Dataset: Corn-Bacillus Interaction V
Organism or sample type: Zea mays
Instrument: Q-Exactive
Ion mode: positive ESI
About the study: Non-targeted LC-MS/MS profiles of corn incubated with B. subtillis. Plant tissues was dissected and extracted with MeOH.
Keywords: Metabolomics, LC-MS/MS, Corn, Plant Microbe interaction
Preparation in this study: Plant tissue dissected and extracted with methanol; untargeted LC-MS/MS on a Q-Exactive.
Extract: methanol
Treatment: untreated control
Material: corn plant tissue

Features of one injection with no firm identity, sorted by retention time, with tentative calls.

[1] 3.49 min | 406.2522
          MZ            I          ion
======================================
    120.0809          999    C8H10N+
    188.1072          801  C12H14NO+
     86.0966          608    C5H12N+
    233.1652          561 C14H21N2O+
    131.0493          503     C9H7O+
    406.2498          420 C22H36N3O2S+ (precursor)
    146.1178          264  C7H16NO2+
    261.1601          190 C15H21N2O2+
    187.1233          182  C12H15N2+
    147.0442          173    C9H7O2+
    121.0843          117
    258.1962          117  C16H24N3+
    189.1105          115
    234.1722          103 C14H22N2O+•
    213.1311           97  C12H21OS+
    389.2293           86
    202.1264           73 C10H20NOS+
    292.2054           64
    132.0534           54
    204.1034           50 C12H14NO2+
    211.1134           47
    174.1509           34
     81.0706           33
    103.0550           32
    215.1458           31
    259.2054           30
     87.1003           25
    227.1090           25
Annotation: Tentative composition C22H36N3O2S+. Confidence 0.57.

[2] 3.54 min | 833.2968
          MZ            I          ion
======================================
    175.0368          999  C8H8NaO3+
    833.2999          765 C42H50NaO16+ (precursor)
    147.0443          177    C9H7O2+
    453.1521          113
    176.0400           78
    213.1274           75   C15H17O+
    177.0550           68   C10H9O3+
    204.1054           62
    440.1440           46
    162.0552           45
    439.1355           44
    575.5028           44
    814.4240           44
    207.0687           42
    175.0154           33
    131.0507           30
    815.4454           29
    215.1466           27
    167.0726           25
    205.1089           22
    127.0402           22
    109.0296           22
    145.0302           22
     95.0861           20
Annotation: Ion C42H50NaO16+, likely [M+Na]+ of C42H50O16; structure open. This scan alone may not settle the call. Confidence 0.78.
Chance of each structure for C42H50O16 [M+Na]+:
- COc1cc(C(O)C(CO)Oc2c(OC)cc(C3OCC4C(c5cc(OC)c(OC(CO)C(O)c6ccc(O)c(OC)c6)c(OC)c5)OCC34)cc2OC)ccc1O, p=0.16
- COc1cc(C(O)C(CO)Oc2ccc(C(O)C(CO)Oc3c(OC)cc(C4OCC5C(c6cc(OC)c(O)c(OC)c6)OCC45)cc3OC)cc2OC)ccc1O, p=0.04
- COc1cc(C(O)C(CO)Oc2c(OC)cc(C(O)C(CO)Oc3c(OC)cc(C4Oc5c(OC)cc(C=CCO)cc5C4CO)cc3OC)cc2OC)ccc1O, p=0.03
- COc1cc(C(O)C(CO)Oc2c(OC)cc(C3OCC4C(c5cc(OC)c(OC(CO)C(O)c6cccc(O)c6OC)c(OC)c5)OCC34)cc2OC)ccc1O, p=0.03
- something else, p=0.74

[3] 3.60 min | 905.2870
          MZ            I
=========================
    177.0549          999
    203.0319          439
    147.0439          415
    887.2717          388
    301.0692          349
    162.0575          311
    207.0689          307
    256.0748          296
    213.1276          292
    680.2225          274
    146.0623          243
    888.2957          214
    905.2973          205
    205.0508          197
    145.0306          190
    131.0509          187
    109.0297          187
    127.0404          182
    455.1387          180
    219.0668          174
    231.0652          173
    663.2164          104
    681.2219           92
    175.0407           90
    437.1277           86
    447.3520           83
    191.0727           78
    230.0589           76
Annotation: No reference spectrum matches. No formula scored well.
